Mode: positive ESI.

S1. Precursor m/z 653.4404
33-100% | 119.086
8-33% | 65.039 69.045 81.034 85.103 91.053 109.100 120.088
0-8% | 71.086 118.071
Ion formula probably C40H61O7+. Confidence 0.57. Observed at 10.0 min.
Fragment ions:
  65.039 C5H5+
  71.086 C5H11+
  81.034 C5H5O+
  119.086 C9H11+

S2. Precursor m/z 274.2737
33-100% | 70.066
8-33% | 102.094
Tentatively Lauryldiethanolamine, CCCCCCCCCCCCN(CCO)CCO or a related isomer (C16H35NO2, [M+H]+). A better scan would help confirm this. Confidence 0.57. Observed at 10.4 min.
Fragment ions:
  70.066 C4H8N+
Chance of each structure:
  Lauryldiethanolamine, CCCCCCCCCCCCN(CCO)CCO as [M+H]+ 57%
  Palmitic acid, CCCCCCCCCCCCCCCC(=O)O as [M+NH4]+ 6%
  something else 37%

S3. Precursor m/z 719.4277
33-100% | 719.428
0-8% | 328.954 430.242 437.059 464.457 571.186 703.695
Ion formula probably C42H64KO7+. Another ion of the same compound would help confirm this. Observed at 10.6 min.

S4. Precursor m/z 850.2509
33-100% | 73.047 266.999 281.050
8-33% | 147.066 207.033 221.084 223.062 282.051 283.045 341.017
Reads as siloxane background ion. Confidence 0.95. Observed at 10.8 min.

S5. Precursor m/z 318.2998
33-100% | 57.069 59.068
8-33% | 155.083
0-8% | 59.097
Ion formula probably C18H40NO3+. Much of the strong signal is not assigned to this ion. Observed at 11.7 min.

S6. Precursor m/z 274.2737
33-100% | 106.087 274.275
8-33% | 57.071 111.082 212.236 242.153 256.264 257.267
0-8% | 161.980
Ion C16H36NO2+, likely [M+H]+ of C16H35NO2; structure open. Observed at 11.8 min.

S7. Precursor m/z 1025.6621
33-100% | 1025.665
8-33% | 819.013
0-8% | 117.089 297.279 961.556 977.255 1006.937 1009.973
Ion formula probably C54H99NaO14P+. Another ion of the same compound would help confirm this. Observed at 13.1 min.

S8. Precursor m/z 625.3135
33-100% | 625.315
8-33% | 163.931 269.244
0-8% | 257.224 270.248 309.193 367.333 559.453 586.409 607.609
Ion formula C34H50KO8+; adduct and structure open. Another ion of the same compound would help confirm this. Observed at 13.2 min.

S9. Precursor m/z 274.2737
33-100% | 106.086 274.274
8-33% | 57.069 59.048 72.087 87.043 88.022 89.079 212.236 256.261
Tentatively Lauryldiethanolamine, CCCCCCCCCCCCN(CCO)CCO or a related isomer (C16H35NO2, [M+H]+). Observed at 13.4 min.

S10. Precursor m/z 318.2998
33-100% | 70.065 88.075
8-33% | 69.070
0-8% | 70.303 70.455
Ion C18H40NO3+, likely [M+H]+ of C18H39NO3; structure open. Confidence 0.73. Observed at 13.9 min.
Fragment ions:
  69.070 C5H9+
  70.065 C4H8N+
  88.075 C4H10NO+
Chance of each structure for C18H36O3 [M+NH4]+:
  15-propoxypentadecanoic acid, CCCOCCCCCCCCCCCCCCC(=O)O 7%
  16-ethoxyhexadecanoic acid, CCOCCCCCCCCCCCCCCCC(=O)O 5%
  10(S)-Hydroxyoctadecanoic acid, CCCCCCCCC(O)CCCCCCCCC(=O)O 5%
  something else 83%

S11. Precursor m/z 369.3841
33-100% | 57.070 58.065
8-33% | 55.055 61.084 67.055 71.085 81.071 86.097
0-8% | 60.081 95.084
Tentatively Stearamidopropyl dimethylamine, CCCCCCCCCCCCCCCCCC(=O)NCCCN(C)C or a related isomer (C23H48N2O, [M+H]+). Likely class: Fatty Acyls. Confidence 0.68. Observed at 14.3 min.
Fragment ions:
  55.055 C4H7+
  57.070 C4H9+
  58.065 C3H8N+
  60.081 C3H10N+
  71.085 C5H11+
  86.097 C5H12N+
Chance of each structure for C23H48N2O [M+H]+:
  Stearamidopropyl dimethylamine, CCCCCCCCCCCCCCCCCC(=O)NCCCN(C)C 68%
  N-[3-(dimethylamino)propyl]-16-methylheptadecanamide, CC(C)CCCCCCCCCCCCCCC(=O)NCCCN(C)C 5%
  something else 27%

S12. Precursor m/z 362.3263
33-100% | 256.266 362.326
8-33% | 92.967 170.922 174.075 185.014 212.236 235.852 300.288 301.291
Ion formula probably C20H44NO4+. A better scan would help confirm this. Observed at 14.7 min.

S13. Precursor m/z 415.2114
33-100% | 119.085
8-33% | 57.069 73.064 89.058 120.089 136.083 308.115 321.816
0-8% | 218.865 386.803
Ion formula probably C24H31O6+. Confidence 0.66. Observed at 14.8 min.
Fragment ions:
  73.064 C4H9O+
  119.085 C9H11+
Chance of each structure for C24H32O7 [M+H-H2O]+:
  Schizandrin, COc1cc2c(c(OC)c1OC)-c1c(cc(OC)c(OC)c1OC)CC(C)(O)C(C)C2 19%
  something else 81%

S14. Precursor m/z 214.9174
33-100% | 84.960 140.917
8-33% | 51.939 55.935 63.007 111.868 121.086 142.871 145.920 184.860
Reads as inorganic or metal-containing ion. Confidence 0.65. Observed at 14.9 min.

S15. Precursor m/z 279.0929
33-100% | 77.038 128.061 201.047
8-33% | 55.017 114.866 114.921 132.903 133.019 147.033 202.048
Best structure, with high confidence: Triphenylphosphine oxide, O=P(c1ccccc1)(c1ccccc1)c1ccccc1 (C18H15OP, [M+H]+). Observed at 15.0 min.

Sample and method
Mass spectrometer: 6545 Q-TOF LC/MS
Method: Agilent 6545 Q-TOF LC/MS
Run type: blank
Data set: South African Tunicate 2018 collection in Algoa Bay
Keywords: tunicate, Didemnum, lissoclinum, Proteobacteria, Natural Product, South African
